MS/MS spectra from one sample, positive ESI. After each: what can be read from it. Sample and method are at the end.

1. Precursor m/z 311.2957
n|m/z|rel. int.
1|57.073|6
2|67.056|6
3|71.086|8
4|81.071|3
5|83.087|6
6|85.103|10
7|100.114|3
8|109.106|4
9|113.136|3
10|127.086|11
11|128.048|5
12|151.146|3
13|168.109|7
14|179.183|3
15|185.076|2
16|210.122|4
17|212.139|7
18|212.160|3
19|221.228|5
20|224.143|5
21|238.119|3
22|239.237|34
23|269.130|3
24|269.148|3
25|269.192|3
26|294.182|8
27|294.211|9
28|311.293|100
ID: Tentative composition C20H39O2+. tR 232 s.

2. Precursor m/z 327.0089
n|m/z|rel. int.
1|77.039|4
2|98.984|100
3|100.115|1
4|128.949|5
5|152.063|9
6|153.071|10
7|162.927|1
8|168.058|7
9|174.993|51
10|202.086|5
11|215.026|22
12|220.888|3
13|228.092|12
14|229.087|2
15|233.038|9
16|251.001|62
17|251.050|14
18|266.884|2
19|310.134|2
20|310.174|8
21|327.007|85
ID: Likely formula C9H18Cl3O4P ([M+H]+, ion C9H19Cl3O4P+). tR 232 s.

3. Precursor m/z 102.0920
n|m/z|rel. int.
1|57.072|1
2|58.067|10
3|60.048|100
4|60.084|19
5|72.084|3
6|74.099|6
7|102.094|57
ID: Tentative composition C5H12NO+. tR 234 s.

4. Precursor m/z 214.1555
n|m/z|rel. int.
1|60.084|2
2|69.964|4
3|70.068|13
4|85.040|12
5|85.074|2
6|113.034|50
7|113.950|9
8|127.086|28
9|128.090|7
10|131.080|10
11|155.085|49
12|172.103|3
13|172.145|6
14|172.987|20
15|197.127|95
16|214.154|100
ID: Tentative composition C10H20N3O2+. This scan alone may not settle the call. tR 234 s.

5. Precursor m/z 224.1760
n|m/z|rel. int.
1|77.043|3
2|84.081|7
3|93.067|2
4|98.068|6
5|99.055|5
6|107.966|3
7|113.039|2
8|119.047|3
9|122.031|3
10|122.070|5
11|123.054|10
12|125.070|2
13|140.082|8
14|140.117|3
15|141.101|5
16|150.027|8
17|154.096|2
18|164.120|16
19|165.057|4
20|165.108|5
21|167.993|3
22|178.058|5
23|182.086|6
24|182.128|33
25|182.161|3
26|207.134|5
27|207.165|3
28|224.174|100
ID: Low-mass fragments fit 140.082 C6H10N3O+, 99.055 C4H7N2O+, 84.081 C5H10N+. Possible markers: 84.081 (lysine or pipecolate immonium). Formula: undetermined. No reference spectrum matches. tR 234 s.

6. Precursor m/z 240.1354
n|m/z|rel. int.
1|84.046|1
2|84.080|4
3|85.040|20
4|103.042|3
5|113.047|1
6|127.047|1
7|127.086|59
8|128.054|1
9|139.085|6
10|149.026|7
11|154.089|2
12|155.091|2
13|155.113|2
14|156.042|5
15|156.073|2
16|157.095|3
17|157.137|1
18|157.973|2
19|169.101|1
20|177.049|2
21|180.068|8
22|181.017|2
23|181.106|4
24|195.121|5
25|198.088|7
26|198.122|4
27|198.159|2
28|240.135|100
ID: Mass differences fit C3H6 to 198.088. Low-mass fragments fit 85.040 C3H5N2O+, 84.080 C5H10N+. Formula: undetermined. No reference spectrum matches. tR 235 s.

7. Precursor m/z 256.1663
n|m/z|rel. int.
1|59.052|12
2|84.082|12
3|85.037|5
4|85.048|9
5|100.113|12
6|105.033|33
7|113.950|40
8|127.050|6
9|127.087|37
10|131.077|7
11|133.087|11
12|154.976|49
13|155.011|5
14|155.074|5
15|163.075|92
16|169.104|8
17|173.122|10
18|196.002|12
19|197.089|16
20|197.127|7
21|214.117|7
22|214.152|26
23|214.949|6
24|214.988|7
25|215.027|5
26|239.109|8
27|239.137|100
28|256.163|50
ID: Low-mass fragments fit 133.087 C6H13O3+, 100.113 C6H14N+. Formula: undetermined. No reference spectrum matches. tR 235 s.

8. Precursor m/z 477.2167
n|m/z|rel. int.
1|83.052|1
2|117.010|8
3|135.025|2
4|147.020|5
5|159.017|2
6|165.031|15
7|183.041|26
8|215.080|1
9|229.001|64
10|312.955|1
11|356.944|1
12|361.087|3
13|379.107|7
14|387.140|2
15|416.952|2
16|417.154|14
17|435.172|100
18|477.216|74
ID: Tentative composition C22H39O7P2+. Class: Benzene and substituted derivatives. Confidence 0.74. tR 236 s.
Assigned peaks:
  477.216 C22H39O7P2+ precursor
  435.172 C19H33O7P2+
  379.107 C15H25O7P2+
  165.031 C5H10O4P+
  147.020 C5H8O3P+

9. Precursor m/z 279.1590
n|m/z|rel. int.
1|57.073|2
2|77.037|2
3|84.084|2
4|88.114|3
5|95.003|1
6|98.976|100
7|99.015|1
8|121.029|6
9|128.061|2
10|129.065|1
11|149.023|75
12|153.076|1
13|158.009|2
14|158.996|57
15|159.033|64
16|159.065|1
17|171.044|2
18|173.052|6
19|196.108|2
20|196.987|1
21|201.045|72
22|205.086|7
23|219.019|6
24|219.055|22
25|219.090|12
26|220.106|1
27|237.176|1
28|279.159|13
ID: Probably not a sample metabolite as such: calcium adduct ion, CaC10H27N2O4+. Confidence 0.73. tR 237 s.

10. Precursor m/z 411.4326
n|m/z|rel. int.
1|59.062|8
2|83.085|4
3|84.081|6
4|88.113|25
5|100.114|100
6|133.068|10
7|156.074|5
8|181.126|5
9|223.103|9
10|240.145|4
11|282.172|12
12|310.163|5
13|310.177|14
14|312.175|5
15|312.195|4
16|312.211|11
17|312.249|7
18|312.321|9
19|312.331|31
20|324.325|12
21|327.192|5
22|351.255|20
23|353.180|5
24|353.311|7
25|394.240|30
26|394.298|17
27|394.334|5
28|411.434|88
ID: Composition C26H55N2O+; not identified further. This scan alone may not settle the call. tR 237 s.

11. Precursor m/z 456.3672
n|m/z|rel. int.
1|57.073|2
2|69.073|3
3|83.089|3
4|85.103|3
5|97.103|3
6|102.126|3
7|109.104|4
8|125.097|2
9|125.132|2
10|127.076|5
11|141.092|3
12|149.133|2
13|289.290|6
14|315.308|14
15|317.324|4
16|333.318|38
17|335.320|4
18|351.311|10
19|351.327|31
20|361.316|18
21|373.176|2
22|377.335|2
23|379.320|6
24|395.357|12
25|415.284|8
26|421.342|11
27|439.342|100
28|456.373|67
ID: Mass differences fit NH3 to 439.342. Tentative formulas, best first: C26H50NO5+ (46% of fragment height). The first would be C26H46O5 as [M+NH4]+. If C26H50NO5+: fragments: 439.342 C26H47O5+, 379.320 C24H43O3+, 351.327 C23H43O2+, 289.290 C21H37+, 127.076 C7H11O2+. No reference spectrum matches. tR 238 s.

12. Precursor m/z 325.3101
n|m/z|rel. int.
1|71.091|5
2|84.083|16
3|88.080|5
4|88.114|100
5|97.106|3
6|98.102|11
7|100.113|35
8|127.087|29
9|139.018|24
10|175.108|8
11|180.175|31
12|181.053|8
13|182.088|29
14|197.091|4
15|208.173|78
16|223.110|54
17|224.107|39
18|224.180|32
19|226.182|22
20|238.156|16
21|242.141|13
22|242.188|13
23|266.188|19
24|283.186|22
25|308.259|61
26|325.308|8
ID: Tentative composition C21H41O2+. This scan alone may not settle the call. Some main peaks are unassigned, so the spectrum may be mixed. tR 239 s.

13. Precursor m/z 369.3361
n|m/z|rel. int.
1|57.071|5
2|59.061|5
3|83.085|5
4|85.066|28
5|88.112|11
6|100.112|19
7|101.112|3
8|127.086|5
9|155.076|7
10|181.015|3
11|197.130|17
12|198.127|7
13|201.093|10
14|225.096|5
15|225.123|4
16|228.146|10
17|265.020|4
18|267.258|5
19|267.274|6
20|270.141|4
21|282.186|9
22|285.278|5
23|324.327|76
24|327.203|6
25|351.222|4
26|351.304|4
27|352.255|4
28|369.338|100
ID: Tentative composition C23H45O3+. tR 239 s.

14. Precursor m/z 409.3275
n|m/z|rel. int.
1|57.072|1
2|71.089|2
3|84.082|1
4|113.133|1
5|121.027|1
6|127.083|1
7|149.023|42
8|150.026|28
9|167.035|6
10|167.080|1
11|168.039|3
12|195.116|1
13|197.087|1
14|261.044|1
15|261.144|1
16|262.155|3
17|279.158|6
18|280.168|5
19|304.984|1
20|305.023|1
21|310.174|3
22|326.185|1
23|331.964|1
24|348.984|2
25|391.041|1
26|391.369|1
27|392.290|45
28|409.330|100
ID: Tentative composition C23H46NaO4+. Another ion of the same compound would help confirm this. tR 240 s.

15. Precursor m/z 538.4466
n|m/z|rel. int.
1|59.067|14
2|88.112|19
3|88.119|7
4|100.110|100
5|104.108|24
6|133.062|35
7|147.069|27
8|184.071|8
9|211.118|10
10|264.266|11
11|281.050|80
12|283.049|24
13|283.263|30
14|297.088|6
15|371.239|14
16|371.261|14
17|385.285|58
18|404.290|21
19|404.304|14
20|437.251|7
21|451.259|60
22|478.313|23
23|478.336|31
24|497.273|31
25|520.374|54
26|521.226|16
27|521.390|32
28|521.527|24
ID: Low-mass fragments fit 104.108 C5H14NO+, 88.112 C5H14N+. Possible markers: 104.108 (choline). Formula: undetermined. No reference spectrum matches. tR 241 s.

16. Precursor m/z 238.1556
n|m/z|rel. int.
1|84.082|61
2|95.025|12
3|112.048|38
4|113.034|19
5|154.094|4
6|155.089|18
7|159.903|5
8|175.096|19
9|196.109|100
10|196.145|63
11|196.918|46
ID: Mass differences fit C2H2O to 196.145, C3H6 to 196.109. Low-mass fragments fit 113.034 C4H5N2O2+, 84.082 C5H10N+. Possible markers: 84.082 (lysine or pipecolate immonium). Tentative formulas, best first: C12H20N3O2+ (57% of fragment height). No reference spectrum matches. tR 241 s.

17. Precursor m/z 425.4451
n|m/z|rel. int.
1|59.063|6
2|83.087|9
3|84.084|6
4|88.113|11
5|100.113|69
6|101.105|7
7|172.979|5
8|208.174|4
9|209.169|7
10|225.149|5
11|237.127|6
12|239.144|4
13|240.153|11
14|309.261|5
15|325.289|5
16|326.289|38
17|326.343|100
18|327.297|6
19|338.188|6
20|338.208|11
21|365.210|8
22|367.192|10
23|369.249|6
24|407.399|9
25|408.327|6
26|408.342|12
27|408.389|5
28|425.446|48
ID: Tentative composition C27H57N2O+. This scan alone may not settle the call. Confidence 0.82. tR 244 s.
Assigned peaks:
  425.446 C27H57N2O+ precursor
  326.343 C21H44NO+
  100.113 C6H14N+
  88.113 C5H14N+

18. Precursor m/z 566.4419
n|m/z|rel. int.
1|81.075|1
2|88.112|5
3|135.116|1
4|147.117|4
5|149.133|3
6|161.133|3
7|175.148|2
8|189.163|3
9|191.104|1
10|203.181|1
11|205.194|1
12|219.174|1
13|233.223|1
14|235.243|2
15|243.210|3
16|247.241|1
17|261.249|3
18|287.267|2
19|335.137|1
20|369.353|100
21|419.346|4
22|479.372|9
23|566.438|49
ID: Tentatively cholesteryl galactoside, CC(C)CCCC(C)C1CCC2C3CC=C4CC(OC5OC(CO)C(O)C(O)C5O)CCC4(C)C3CCC12C or a related isomer (C33H56O6, [M+NH4]+). Class: Steroids and steroid derivatives. Confidence 0.64. tR 247 s.
Structure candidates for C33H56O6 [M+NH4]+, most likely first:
  cholesteryl galactoside, CC(C)CCCC(C)C1CCC2C3CC=C4CC(OC5OC(CO)C(O)C(O)C5O)CCC4(C)C3CCC12C (0.64)
  other (0.36)
Assigned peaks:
  566.438 C33H60NO6+ precursor
  479.372 C29H51O5+
  369.353 C27H45+

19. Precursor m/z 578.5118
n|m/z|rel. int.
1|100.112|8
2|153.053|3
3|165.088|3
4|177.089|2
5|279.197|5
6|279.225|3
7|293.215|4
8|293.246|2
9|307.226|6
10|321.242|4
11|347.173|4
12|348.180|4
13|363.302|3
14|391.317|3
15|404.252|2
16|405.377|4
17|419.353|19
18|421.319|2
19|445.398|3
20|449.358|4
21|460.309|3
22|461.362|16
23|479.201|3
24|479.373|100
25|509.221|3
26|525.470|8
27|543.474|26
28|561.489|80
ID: Tentative composition C36H68NO4+. This scan alone may not settle the call. tR 247 s.

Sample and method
Species: Homo sapiens
Method: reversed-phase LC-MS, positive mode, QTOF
Material: plasma
Treatment: peak exercise
Clinical group: scleroderma, low risk of PAH
Dataset: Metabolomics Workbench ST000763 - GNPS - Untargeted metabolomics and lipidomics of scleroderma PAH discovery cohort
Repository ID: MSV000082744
